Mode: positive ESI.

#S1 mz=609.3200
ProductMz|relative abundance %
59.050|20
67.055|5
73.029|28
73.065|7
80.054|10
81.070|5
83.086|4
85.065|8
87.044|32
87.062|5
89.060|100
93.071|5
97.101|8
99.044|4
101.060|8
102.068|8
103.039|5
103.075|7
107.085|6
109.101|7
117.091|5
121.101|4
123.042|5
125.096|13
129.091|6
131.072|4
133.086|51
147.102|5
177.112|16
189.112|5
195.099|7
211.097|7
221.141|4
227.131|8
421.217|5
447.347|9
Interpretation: Ion formula probably C30H50NaO11+. It comes off at 5.0 min.
Assigned peaks: 59.050: C3H7O+; 67.055: C5H7+; 73.029: C3H5O2+; 73.065: C4H9O+; 81.070: C6H9+; 85.065: C5H9O+; 87.044: C4H7O2+; 89.060: C4H9O2+; 93.071: C7H9+; 97.101: C7H13+; 99.044: C5H7O2+; 101.060: C5H9O2+; 103.039: C4H7O3+; 103.075: C5H11O2+; 107.085: C8H11+; 109.101: C8H13+; 117.091: C6H13O2+; 121.101: C9H13+; 123.042: C5H8NaO2+; 129.091: C7H13O2+; 133.086: C6H13O3+; 147.102: C7H15O3+; 177.112: C8H17O4+; 189.112: C9H17O4+; 195.099: C9H16NaO3+; 211.097: C11H15O4+; 421.217: C21H34NaO7+ (loss of C9H16O4)

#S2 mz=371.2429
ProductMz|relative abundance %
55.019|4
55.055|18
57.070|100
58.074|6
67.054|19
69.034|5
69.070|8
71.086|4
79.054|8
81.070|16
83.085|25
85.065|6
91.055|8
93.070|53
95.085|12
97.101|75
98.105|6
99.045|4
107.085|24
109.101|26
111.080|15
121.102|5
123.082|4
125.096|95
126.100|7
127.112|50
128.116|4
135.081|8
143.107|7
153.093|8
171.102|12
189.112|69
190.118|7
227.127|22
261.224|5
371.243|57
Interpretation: Ion formula probably C20H35O6+. Estimated probability 0.88. It comes off at 5.0 min.
Assigned peaks: 55.019: C3H3O+; 55.055: C4H7+; 57.070: C4H9+; 67.054: C5H7+; 69.034: C4H5O+; 69.070: C5H9+; 71.086: C5H11+; 79.054: C6H7+; 81.070: C6H9+; 83.085: C6H11+; 85.065: C5H9O+; 91.055: C7H7+; 93.070: C7H9+; 95.085: C7H11+; 97.101: C7H13+; 99.045: C5H7O2+; 107.085: C8H11+; 109.101: C8H13+; 111.080: C7H11O+; 121.102: C9H13+; 127.112: C8H15O+; 135.081: C9H11O+; 143.107: C8H15O2+; 171.102: C9H15O3+; 189.112: C9H17O4+ (loss of C11H18O2); 227.127: C12H19O4+ (loss of C8H16O2); 261.224: C18H29O+ (loss of C2H6O5); 371.243: C20H35O6+ (precursor)

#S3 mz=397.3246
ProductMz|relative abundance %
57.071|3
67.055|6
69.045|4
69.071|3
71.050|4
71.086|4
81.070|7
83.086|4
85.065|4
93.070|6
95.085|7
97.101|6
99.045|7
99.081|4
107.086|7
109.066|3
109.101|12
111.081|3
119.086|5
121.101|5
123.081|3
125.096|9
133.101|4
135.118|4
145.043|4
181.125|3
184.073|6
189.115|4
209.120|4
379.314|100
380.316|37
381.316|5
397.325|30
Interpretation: Neutral losses: H2O to 379.314. Ranked ion formulas (unconfirmed): C26H41N2O+ 0.59. Top candidate: [M+H]+ of C26H40N2O. If C26H41N2O+: fragments: 379.314 C26H39N2+, 133.101 C10H13+, 121.101 C9H13+, 119.086 C9H11+, 109.101 C8H13+, 107.086 C8H11+, 97.101 C7H13+, 95.085 C7H11+, 93.070 C7H9+, 81.070 C6H9+, 71.086 C5H11+, 71.050 C4H7O+, 69.045 C3H5N2+, 67.055 C5H7+. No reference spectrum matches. It comes off at 5.0 min.

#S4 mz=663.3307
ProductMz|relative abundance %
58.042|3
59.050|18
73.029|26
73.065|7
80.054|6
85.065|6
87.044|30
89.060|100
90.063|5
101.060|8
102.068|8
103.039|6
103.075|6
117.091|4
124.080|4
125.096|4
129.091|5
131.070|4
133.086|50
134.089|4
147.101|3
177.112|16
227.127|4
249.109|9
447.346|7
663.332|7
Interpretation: Small ions: 103.039 C4H7O3+, 89.060 C4H9O2+, 87.044 C4H7O2+, 73.029 C3H5O2+, 59.050 C3H7O+. No formula scored well. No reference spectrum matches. It comes off at 5.0 min.

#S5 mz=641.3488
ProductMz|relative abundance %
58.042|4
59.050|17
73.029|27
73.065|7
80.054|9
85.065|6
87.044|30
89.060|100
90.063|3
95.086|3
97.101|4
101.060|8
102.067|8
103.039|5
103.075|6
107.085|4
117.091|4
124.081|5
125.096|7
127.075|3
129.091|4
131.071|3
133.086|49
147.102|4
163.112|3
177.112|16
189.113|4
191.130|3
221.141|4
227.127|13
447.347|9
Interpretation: Ion formula probably C31H54NaO12+. This ion alone may not settle the call. Estimated probability 0.65. It comes off at 5.0 min.
Assigned peaks: 59.050: C3H7O+; 73.029: C3H5O2+; 73.065: C4H9O+; 85.065: C5H9O+; 87.044: C4H7O2+; 89.060: C4H9O2+; 97.101: C7H13+; 101.060: C5H9O2+; 103.039: C4H7O3+; 103.075: C5H11O2+; 117.091: C6H13O2+; 129.091: C7H13O2+; 133.086: C6H13O3+; 147.102: C7H15O3+; 177.112: C8H17O4+

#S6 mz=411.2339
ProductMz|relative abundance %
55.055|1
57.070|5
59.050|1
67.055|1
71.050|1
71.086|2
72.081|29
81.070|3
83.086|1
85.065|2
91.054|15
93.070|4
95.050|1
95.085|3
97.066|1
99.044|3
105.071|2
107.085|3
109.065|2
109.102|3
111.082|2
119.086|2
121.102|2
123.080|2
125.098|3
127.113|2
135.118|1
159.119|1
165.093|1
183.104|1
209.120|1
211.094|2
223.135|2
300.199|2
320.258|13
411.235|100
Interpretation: Likely formula C20H36O7 ([M+Na]+, ion C20H36NaO7+). A better scan would help confirm this. Estimated probability 0.73. It comes off at 5.0 min.
Assigned peaks: 55.055: C4H7+; 57.070: C4H9+; 59.050: C3H7O+; 67.055: C5H7+; 71.050: C4H7O+; 71.086: C5H11+; 81.070: C6H9+; 83.086: C6H11+; 85.065: C5H9O+; 91.054: C7H7+; 93.070: C7H9+; 95.050: C6H7O+; 95.085: C7H11+; 97.066: C6H9O+; 99.044: C5H7O2+; 105.071: C8H9+; 107.085: C8H11+; 109.065: C7H9O+; 109.102: C8H13+; 111.082: C7H11O+; 119.086: C9H11+; 121.102: C9H13+; 123.080: C8H11O+; 127.113: C8H15O+; 135.118: C10H15+; 211.094: C9H16NaO4+; 411.235: C20H36NaO7+ (precursor)

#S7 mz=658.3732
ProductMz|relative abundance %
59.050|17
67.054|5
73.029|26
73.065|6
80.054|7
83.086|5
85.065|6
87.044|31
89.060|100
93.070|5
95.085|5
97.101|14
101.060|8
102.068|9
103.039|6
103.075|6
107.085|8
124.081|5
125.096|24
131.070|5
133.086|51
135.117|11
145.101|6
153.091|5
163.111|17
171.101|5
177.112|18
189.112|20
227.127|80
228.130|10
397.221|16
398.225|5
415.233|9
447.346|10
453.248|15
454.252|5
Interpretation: Small ions: 135.117 C10H15+, 103.039 C4H7O3+, 97.101 C7H13+, 89.060 C4H9O2+, 87.044 C4H7O2+, 83.086 C6H11+, 73.029 C3H5O2+, 59.050 C3H7O+. No formula scored well. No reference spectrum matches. It comes off at 5.0 min.

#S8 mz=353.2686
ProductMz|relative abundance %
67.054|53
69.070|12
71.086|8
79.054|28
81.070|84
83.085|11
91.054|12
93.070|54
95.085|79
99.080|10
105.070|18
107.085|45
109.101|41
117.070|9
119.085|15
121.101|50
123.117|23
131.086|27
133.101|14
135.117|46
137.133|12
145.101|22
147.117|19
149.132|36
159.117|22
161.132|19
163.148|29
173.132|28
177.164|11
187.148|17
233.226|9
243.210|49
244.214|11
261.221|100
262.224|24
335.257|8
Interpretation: Tentatively the lipid MG 18:3 (C21H36O4, [M+H]+). Estimated probability 0.57. It comes off at 5.0 min.
Assigned peaks: 67.054: C5H7+; 69.070: C5H9+; 71.086: C5H11+; 79.054: C6H7+; 81.070: C6H9+; 83.085: C6H11+; 91.054: C7H7+; 93.070: C7H9+; 95.085: C7H11+; 99.080: C6H11O+; 105.070: C8H9+; 107.085: C8H11+; 109.101: C8H13+; 117.070: C9H9+; 119.085: C9H11+; 121.101: C9H13+; 123.117: C9H15+; 131.086: C10H11+; 133.101: C10H13+; 135.117: C10H15+; 137.133: C10H17+; 145.101: C11H13+; 147.117: C11H15+; 149.132: C11H17+; 159.117: C12H15+ (loss of C9H22O4); 161.132: C12H17+ (loss of C9H20O4); 163.148: C12H19+ (loss of C9H18O4); 173.132: C13H17+ (loss of C8H20O4); 177.164: C13H21+ (loss of C8H16O4); 187.148: C14H19+ (loss of C7H18O4); 233.226: C17H29+ (loss of C4H8O4); 243.210: C18H27+ (loss of C3H10O4); 261.221: C18H29O+ (loss of C3H8O3); 335.257: C21H35O3+ (loss of H2O)

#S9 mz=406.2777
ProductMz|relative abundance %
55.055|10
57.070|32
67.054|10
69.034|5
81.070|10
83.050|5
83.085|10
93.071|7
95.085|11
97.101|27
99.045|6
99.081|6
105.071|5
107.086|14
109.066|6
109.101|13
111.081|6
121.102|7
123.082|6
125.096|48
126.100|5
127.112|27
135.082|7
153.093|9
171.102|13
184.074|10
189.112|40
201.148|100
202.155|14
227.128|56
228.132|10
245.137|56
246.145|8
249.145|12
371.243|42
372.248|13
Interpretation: Ion formula probably C20H40NO7+. It comes off at 5.0 min.
Assigned peaks: 55.055: C4H7+; 57.070: C4H9+; 67.054: C5H7+; 69.034: C4H5O+; 81.070: C6H9+; 83.050: C5H7O+; 83.085: C6H11+; 93.071: C7H9+; 95.085: C7H11+; 97.101: C7H13+; 99.045: C5H7O2+; 99.081: C6H11O+; 105.071: C8H9+; 107.086: C8H11+; 109.066: C7H9O+; 109.101: C8H13+; 111.081: C7H11O+; 121.102: C9H13+; 123.082: C8H11O+; 127.112: C8H15O+; 171.102: C9H15O3+; 189.112: C9H17O4+; 201.148: C11H21O3+; 245.137: C12H21O5+ (loss of C8H19NO2); 371.243: C20H35O6+ (loss of H2O + NH3)

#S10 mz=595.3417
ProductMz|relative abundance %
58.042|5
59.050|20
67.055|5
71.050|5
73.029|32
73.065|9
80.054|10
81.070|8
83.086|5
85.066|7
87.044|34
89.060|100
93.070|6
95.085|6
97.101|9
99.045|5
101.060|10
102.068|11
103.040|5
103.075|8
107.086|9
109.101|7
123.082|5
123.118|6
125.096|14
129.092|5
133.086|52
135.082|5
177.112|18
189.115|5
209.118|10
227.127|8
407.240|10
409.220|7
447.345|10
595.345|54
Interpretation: Small ions: 129.092 C7H13O2+, 123.118 C9H15+, 109.101 C8H13+, 107.086 C8H11+, 97.101 C7H13+, 89.060 C4H9O2+, 87.044 C4H7O2+, 83.086 C6H11+, 81.070 C6H9+, 73.029 C3H5O2+, 59.050 C3H7O+. No formula scored well. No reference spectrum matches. It comes off at 5.0 min.

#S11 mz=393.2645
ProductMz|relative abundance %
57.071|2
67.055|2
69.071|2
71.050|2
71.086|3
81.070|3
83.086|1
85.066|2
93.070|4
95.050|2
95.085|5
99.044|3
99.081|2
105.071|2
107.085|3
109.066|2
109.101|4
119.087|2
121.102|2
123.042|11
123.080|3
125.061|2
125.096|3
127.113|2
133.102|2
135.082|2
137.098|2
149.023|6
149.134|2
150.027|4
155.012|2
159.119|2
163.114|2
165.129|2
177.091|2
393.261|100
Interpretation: Ion formula probably C23H37O5+. Estimated probability 0.72. It comes off at 5.0 min.
Assigned peaks: 57.071: C4H9+; 67.055: C5H7+; 69.071: C5H9+; 71.050: C4H7O+; 71.086: C5H11+; 81.070: C6H9+; 83.086: C6H11+; 85.066: C5H9O+; 93.070: C7H9+; 95.050: C6H7O+; 95.085: C7H11+; 99.044: C5H7O2+; 99.081: C6H11O+; 105.071: C8H9+; 107.085: C8H11+; 109.066: C7H9O+; 109.101: C8H13+; 119.087: C9H11+; 121.102: C9H13+; 123.080: C8H11O+; 125.061: C7H9O2+; 127.113: C8H15O+; 133.102: C10H13+; 135.082: C9H11O+; 149.023: C8H5O3+; 177.091: C11H13O2+; 393.261: C23H37O5+ (precursor)

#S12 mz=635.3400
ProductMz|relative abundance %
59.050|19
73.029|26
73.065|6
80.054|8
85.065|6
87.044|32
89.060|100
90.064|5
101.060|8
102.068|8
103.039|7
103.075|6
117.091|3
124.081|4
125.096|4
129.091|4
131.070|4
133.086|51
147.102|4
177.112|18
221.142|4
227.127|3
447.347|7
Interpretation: Likely formula C32H52O11 ([M+Na]+, ion C32H52NaO11+). This ion alone may not settle the call. Estimated probability 0.74. It comes off at 5.0 min.
Assigned peaks: 59.050: C3H7O+; 73.029: C3H5O2+; 73.065: C4H9O+; 85.065: C5H9O+; 87.044: C4H7O2+; 89.060: C4H9O2+; 101.060: C5H9O2+; 103.039: C4H7O3+; 103.075: C5H11O2+; 129.091: C7H13O2+; 131.070: C6H11O3+; 133.086: C6H13O3+; 147.102: C7H15O3+; 177.112: C8H17O4+

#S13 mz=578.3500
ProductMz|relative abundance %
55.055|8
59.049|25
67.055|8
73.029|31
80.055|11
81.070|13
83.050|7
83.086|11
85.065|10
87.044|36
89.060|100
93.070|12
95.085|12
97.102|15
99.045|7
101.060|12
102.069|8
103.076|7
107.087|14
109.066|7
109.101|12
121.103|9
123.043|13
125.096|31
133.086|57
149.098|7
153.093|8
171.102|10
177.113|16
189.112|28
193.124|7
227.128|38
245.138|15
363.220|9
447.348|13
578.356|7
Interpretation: Small ions: 121.103 C9H13+, 109.066 C7H9O+, 107.087 C8H11+, 97.102 C7H13+, 93.070 C7H9+, 89.060 C4H9O2+, 87.044 C4H7O2+, 83.086 C6H11+, 81.070 C6H9+, 73.029 C3H5O2+, 67.055 C5H7+, 59.049 C3H7O+, 55.055 C4H7+. No formula scored well. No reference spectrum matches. It comes off at 5.0 min.

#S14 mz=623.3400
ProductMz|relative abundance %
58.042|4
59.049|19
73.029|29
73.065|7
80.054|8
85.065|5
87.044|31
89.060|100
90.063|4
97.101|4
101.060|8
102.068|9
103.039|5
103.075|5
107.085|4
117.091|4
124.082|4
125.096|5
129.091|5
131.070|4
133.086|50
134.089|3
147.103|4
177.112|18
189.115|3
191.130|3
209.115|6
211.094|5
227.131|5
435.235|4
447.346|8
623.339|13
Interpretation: Likely formula C31H52O11 ([M+Na]+, ion C31H52NaO11+). A better scan would help confirm this. Estimated probability 0.75. It comes off at 5.0 min.
Assigned peaks: 59.049: C3H7O+; 73.029: C3H5O2+; 73.065: C4H9O+; 85.065: C5H9O+; 87.044: C4H7O2+; 89.060: C4H9O2+; 97.101: C7H13+; 101.060: C5H9O2+; 103.039: C4H7O3+; 103.075: C5H11O2+; 129.091: C7H13O2+; 131.070: C6H11O3+; 133.086: C6H13O3+; 177.112: C8H17O4+; 209.115: C10H18NaO3+; 211.094: C9H16NaO4+; 623.339: C31H52NaO11+ (precursor)

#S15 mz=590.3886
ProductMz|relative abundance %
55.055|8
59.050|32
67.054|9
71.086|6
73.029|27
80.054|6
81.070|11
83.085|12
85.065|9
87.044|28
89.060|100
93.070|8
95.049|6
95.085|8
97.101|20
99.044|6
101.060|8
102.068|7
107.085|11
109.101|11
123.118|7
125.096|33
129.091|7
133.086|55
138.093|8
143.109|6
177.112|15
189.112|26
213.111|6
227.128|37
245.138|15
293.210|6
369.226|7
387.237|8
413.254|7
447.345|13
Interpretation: Small ions: 123.118 C9H15+, 109.101 C8H13+, 97.101 C7H13+, 95.085 C7H11+, 89.060 C4H9O2+, 87.044 C4H7O2+, 83.085 C6H11+, 81.070 C6H9+, 73.029 C3H5O2+, 71.086 C5H11+, 67.054 C5H7+, 59.050 C3H7O+, 55.055 C4H7+. Ranked ion formulas (unconfirmed): C30H56NO10+ 0.21. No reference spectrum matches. It comes off at 5.0 min.

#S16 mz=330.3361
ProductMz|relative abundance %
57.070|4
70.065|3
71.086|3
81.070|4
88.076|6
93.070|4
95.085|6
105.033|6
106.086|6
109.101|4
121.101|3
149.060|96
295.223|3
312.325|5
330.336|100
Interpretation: Likely formula C20H40O2 ([M+NH4]+, ion C20H44NO2+). It comes off at 5.0 min.

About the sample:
Source: Homo sapiens
Mass spectrometer: Q Exactive
Preparation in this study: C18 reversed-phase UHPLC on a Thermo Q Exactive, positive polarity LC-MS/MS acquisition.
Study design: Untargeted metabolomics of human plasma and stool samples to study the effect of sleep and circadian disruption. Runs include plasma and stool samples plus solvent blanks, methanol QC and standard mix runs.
Method: C18 RP-UHPLC, positive mode, Q Exactive
Material: feces
Title: ONR HumanStudy
MassIVE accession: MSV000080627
